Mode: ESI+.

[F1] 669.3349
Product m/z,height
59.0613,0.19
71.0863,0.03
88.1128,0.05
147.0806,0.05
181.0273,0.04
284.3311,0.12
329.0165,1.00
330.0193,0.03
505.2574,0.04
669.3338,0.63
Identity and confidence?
Best ion formula, uncertain: C34H55O9P2+. A better scan would help confirm this. tR 5.3 min.

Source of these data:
Sample origin: Homo sapiens
Instrument: Q-Exactive
Preparation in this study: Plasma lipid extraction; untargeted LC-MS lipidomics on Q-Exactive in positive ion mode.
Clinical group: normal control
Method: positive mode LC-MS, Q-Exactive
Material: plasma
Dataset: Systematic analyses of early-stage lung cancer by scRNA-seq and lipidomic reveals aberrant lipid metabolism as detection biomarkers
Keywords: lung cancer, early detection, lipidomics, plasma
